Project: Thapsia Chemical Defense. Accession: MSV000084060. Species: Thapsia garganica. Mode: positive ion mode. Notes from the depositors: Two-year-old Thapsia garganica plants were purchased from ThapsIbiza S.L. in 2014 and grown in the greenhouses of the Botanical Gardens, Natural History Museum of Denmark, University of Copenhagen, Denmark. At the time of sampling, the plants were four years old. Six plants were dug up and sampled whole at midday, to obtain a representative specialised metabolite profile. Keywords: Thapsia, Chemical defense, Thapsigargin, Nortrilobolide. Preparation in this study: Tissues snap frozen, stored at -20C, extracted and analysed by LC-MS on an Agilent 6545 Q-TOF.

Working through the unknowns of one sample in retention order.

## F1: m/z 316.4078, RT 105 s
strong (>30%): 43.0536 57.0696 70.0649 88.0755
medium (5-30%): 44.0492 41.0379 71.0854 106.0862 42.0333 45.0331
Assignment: Small ions: 106.0862 C4H12NO2+, 88.0755 C4H10NO+, 71.0854 C5H11+, 70.0649 C4H8N+, 57.0696 C4H9+, 45.0331 C2H5O+, 44.0492 C2H6N+, 43.0536 C3H7+, 42.0333 C2H4N+, 41.0379 C3H5+. Commonly read as 70.0649 (proline immonium), though other structures fit. Formula: undetermined. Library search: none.

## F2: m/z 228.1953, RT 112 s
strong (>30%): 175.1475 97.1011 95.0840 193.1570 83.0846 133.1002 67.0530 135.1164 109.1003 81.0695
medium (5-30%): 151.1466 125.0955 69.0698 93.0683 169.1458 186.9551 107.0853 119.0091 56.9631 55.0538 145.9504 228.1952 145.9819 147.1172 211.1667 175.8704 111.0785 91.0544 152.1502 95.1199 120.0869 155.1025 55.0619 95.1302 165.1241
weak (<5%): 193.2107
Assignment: Ion C13H26NO2+, likely [M+H]+ of C13H25NO2; structure open. Estimated probability 0.89.
Peak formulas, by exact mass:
- m/z 228.1952 C13H26NO2+ (precursor)
- m/z 193.1570 C13H21O+ (loss of H2O + NH3)
- m/z 175.1475 C13H19+ (loss of 2 H2O + NH3)
- m/z 147.1172 C11H15+ (loss of C2H11NO2)
- m/z 135.1164 C10H15+ (loss of C3H11NO2)
- m/z 133.1002 C10H13+ (loss of C3H13NO2)
- m/z 125.0955 C8H13O+
- m/z 109.1003 C8H13+
- m/z 107.0853 C8H11+
- m/z 97.1011 C7H13+
- m/z 91.0544 C7H7+
- m/z 83.0846 C6H11+
- m/z 81.0695 C6H9+
- m/z 69.0698 C5H9+
- m/z 67.0530 C5H7+
- m/z 55.0538 C4H7+
Chance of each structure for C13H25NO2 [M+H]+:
- 0.15 13-aminotridec-8-enoic acid, NCCCCC=CCCCCCCC(=O)O
- 0.85 none of these

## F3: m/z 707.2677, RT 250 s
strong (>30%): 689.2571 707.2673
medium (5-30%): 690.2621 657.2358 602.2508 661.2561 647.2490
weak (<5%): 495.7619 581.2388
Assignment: Ion formula probably C38H43O13+. Estimated probability 0.71.
Peak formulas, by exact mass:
- m/z 707.2673 C38H43O13+ (precursor)
- m/z 689.2571 C38H41O12+ (loss of H2O)
- m/z 647.2490 C36H39O11+ (loss of C2H4O2)
- m/z 581.2388 C32H37O10+

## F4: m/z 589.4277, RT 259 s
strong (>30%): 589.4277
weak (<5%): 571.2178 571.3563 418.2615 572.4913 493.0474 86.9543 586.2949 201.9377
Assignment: Ion formula probably C30H62NaO9+. This ion alone may not settle the call.

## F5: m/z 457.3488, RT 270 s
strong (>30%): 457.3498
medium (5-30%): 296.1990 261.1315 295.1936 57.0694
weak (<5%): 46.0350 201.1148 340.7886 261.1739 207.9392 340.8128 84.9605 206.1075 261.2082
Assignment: Composition C24H50NaO6+; not identified further. This ion alone may not settle the call.

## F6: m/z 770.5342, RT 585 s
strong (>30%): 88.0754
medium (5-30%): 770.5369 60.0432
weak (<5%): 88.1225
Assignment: Small ions: 88.0754 C4H10NO+, 60.0432 C2H6NO+. Formula: undetermined. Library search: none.
